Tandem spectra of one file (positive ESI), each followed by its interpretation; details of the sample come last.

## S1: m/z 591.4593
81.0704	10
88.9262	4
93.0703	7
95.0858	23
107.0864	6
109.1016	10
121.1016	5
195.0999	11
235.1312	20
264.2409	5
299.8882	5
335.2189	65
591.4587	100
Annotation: Likely formula C34H64O6 ([M+Na]+, ion C34H64NaO6+). Likely class: Fatty Acyls. This ion alone may not settle the call. Eluted at 6.3 min.
Peak assignments: 81.0704 = C6H9+; 93.0703 = C7H9+; 95.0858 = C7H11+; 107.0864 = C8H11+; 109.1016 = C8H13+; 121.1016 = C9H13+; 195.0999 = C9H16NaO3+; 235.1312 = C12H20NaO3+; 335.2189 = C18H32NaO4+; 591.4587 = precursor

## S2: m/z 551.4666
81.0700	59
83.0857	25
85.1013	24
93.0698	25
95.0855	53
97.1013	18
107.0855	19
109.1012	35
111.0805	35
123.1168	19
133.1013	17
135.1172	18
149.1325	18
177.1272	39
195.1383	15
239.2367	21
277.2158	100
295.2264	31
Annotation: Ion formula probably C34H63O5+. Eluted at 6.1 min.
Peak assignments: 81.0700 = C6H9+; 83.0857 = C6H11+; 85.1013 = C6H13+; 93.0698 = C7H9+; 95.0855 = C7H11+; 97.1013 = C7H13+; 107.0855 = C8H11+; 109.1012 = C8H13+; 111.0805 = C7H11O+; 123.1168 = C9H15+; 133.1013 = C10H13+; 135.1172 = C10H15+; 149.1325 = C11H17+; 177.1272 = C12H17O+; 195.1383 = C12H19O2+; 239.2367 = C16H31O+; 277.2158 = C18H29O2+; 295.2264 = C18H31O3+

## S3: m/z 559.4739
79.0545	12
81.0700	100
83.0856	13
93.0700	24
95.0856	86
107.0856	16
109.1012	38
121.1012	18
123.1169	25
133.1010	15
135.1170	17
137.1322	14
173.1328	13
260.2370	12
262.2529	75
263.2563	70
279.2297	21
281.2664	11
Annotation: Ion formula probably C36H63O4+. A better scan would help confirm this. Eluted at 6.3 min.
Peak assignments: 79.0545 = C6H7+; 81.0700 = C6H9+; 83.0856 = C6H11+; 93.0700 = C7H9+; 95.0856 = C7H11+; 107.0856 = C8H11+; 109.1012 = C8H13+; 121.1012 = C9H13+; 123.1169 = C9H15+; 133.1010 = C10H13+; 135.1170 = C10H15+; 137.1322 = C10H17+; 173.1328 = C13H17+

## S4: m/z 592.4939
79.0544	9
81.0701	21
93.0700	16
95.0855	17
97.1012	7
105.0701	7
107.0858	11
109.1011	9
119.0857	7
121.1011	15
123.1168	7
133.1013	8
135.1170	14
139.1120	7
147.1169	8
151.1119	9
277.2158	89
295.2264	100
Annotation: Likely formula C36H62O5 ([M+NH4]+, ion C36H66NO5+). Eluted at 6.4 min.
Peak assignments: 79.0544 = C6H7+; 81.0701 = C6H9+; 93.0700 = C7H9+; 95.0855 = C7H11+; 97.1012 = C7H13+; 105.0701 = C8H9+; 107.0858 = C8H11+; 109.1011 = C8H13+; 119.0857 = C9H11+; 121.1011 = C9H13+; 123.1168 = C9H15+; 133.1013 = C10H13+; 135.1170 = C10H15+; 139.1120 = C9H15O+; 147.1169 = C11H15+; 151.1119 = C10H15O+; 277.2158 = C18H29O2+; 295.2264 = C18H31O3+

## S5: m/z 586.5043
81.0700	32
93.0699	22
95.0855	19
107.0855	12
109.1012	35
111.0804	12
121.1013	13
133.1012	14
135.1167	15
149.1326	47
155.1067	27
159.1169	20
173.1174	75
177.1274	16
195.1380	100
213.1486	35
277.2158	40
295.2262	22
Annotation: Likely formula C34H64O6 ([M+NH4]+, ion C34H68NO6+). Likely class: Fatty Acyls. Eluted at 6.2 min.
Peak assignments: 81.0700 = C6H9+; 93.0699 = C7H9+; 95.0855 = C7H11+; 107.0855 = C8H11+; 109.1012 = C8H13+; 111.0804 = C7H11O+; 121.1013 = C9H13+; 133.1012 = C10H13+; 135.1167 = C10H15+; 149.1326 = C11H17+; 155.1067 = C9H15O2+; 159.1169 = C12H15+; 173.1174 = C9H17O3+; 177.1274 = C12H17O+; 195.1380 = C12H19O2+; 213.1486 = C12H21O3+; 277.2158 = C18H29O2+; 295.2262 = C18H31O3+

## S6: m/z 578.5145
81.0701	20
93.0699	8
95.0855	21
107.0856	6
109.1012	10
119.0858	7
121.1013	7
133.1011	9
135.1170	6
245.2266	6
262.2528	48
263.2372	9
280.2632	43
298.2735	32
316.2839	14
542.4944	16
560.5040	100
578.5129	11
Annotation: Likely formula C36H67NO4 ([M+H]+, ion C36H68NO4+). Eluted at 6.4 min.
Peak assignments: 81.0701 = C6H9+; 93.0699 = C7H9+; 95.0855 = C7H11+; 107.0856 = C8H11+; 109.1012 = C8H13+; 119.0858 = C9H11+; 121.1013 = C9H13+; 133.1011 = C10H13+; 135.1170 = C10H15+; 245.2266 = C18H29+; 262.2528 = C18H32N+; 263.2372 = C18H31O+; 280.2632 = C18H34NO+; 298.2735 = C18H36NO2+; 316.2839 = C18H38NO3+; 542.4944 = C36H64NO2+ loss of 2 H2O; 560.5040 = C36H66NO3+ loss of H2O; 578.5129 = precursor

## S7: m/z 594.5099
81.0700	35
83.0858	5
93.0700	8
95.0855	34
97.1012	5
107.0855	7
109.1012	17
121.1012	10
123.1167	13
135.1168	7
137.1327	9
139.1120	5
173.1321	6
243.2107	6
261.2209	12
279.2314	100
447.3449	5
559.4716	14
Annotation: Ion formula probably C36H68NO5+. Eluted at 6.2 min.
Peak assignments: 81.0700 = C6H9+; 83.0858 = C6H11+; 93.0700 = C7H9+; 95.0855 = C7H11+; 97.1012 = C7H13+; 107.0855 = C8H11+; 109.1012 = C8H13+; 121.1012 = C9H13+; 123.1167 = C9H15+; 135.1168 = C10H15+; 137.1327 = C10H17+; 139.1120 = C9H15O+; 173.1321 = C13H17+; 243.2107 = C18H27+; 261.2209 = C18H29O+; 279.2314 = C18H31O2+; 559.4716 = C36H63O4+ loss of H2O + NH3

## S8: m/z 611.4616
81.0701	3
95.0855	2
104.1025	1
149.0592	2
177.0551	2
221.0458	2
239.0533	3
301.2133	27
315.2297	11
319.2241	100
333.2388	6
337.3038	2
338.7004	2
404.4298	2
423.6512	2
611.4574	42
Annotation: Likely formula C37H64O5 ([M+Na]+, ion C37H64NaO5+). Eluted at 6.4 min.
Peak assignments: 301.2133 = C18H30NaO2+; 315.2297 = C19H32NaO2+; 319.2241 = C18H32NaO3+; 333.2388 = C19H34NaO3+

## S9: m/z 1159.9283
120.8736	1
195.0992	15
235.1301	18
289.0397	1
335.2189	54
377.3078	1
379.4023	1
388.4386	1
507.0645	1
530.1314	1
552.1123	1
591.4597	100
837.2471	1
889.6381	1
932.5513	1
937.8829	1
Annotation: Ion formula probably C68H128NaO12+. Much of the strong signal is not assigned to this ion. Eluted at 6.2 min.

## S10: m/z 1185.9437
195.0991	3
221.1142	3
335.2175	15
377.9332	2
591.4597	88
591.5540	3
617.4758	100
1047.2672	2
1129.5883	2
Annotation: Ion formula probably C72H129O12+. This ion alone may not settle the call. Much of the strong signal is not assigned to this ion. Eluted at 6.1 min.

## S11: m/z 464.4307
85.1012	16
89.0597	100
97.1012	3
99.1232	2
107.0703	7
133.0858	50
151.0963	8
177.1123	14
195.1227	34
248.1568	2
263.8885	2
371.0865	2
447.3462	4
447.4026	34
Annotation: Tentatively 2-[2-[2-(2-octadecoxyethoxy)ethoxy]ethoxy]ethanol, CCCCCCCCCCCCCCCCCCOCCOCCOCCOCCO or a related isomer (C26H54O5, [M+NH4]+). Likely class: Organooxygen compounds. Eluted at 6.2 min.
Possible structures for C26H54O5 [M+NH4]+ (probability): 69% 2-[2-[2-(2-octadecoxyethoxy)ethoxy]ethoxy]ethanol, CCCCCCCCCCCCCCCCCCOCCOCCOCCOCCO; 31% other
Peak assignments: 85.1012 = C6H13+; 107.0703 = C4H11O3+; 151.0963 = C6H15O4+; 195.1227 = C8H19O5+; 447.4026 = C26H55O5+ loss of NH3

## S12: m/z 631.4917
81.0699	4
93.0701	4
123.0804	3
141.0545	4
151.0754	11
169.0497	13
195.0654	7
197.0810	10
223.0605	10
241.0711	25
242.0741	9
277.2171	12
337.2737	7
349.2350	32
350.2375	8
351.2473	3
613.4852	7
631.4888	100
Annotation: Ion formula probably C39H67O6+. Eluted at 6.4 min.
Peak assignments: 81.0699 = C6H9+; 93.0701 = C7H9+; 123.0804 = C8H11O+; 141.0545 = C7H9O3+; 151.0754 = C9H11O2+; 169.0497 = C8H9O4+; 195.0654 = C10H11O4+; 197.0810 = C10H13O4+; 223.0605 = C11H11O5+; 241.0711 = C11H13O6+; 277.2171 = C18H29O2+; 337.2737 = C21H37O3+; 613.4852 = C39H65O5+ loss of H2O; 631.4888 = precursor

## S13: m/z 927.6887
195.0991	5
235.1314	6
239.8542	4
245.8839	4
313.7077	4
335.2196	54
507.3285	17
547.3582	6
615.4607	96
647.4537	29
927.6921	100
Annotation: Ion formula probably C54H96NaO10+. Eluted at 6.4 min.
Peak assignments: 195.0991 = C9H16NaO3+; 335.2196 = C18H32NaO4+; 547.3582 = C30H52NaO7+; 647.4537 = C38H63O8+; 927.6921 = precursor

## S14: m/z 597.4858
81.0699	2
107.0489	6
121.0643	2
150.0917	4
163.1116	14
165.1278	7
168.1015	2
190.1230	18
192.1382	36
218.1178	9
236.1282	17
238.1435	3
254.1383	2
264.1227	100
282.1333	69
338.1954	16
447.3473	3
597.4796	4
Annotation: Ion formula probably C34H65N2O6+. This ion alone may not settle the call. Eluted at 6.1 min.
Peak assignments: 107.0489 = C7H7O+; 150.0917 = C9H12NO+; 163.1116 = C11H15O+; 165.1278 = C11H17O+; 190.1230 = C12H16NO+; 192.1382 = C12H18NO+; 218.1178 = C13H16NO2+; 236.1282 = C13H18NO3+; 264.1227 = C14H18NO4+; 282.1333 = C14H20NO5+; 597.4796 = precursor

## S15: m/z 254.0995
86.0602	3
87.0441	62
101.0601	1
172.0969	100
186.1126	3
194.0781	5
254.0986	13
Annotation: Tentatively 2-[acetyl(2-acetyloxyethyl)amino]ethyl acetate, CC(=O)OCCN(CCOC(C)=O)C(C)=O (C10H17NO5, [M+Na]+). Likely class: Carboxylic acids and derivatives. Eluted at 6.2 min.
Possible structures for C10H17NO5 [M+Na]+ (probability): 65% 2-[acetyl(2-acetyloxyethyl)amino]ethyl acetate, CC(=O)OCCN(CCOC(C)=O)C(C)=O; 35% other
Peak assignments: 87.0441 = C4H7O2+; 172.0969 = C8H14NO3+ loss of C2H3NaO2; 194.0781 = C8H13NNaO3+ loss of C2H4O2; 254.0986 = precursor

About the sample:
Organism or sample type: Zea mays
Instrument: Q-Exactive
Preparation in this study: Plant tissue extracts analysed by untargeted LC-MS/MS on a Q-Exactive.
Time: time point T4
Treatment: uninoculated control
Material: seed
Data set: Corn Time Laps II
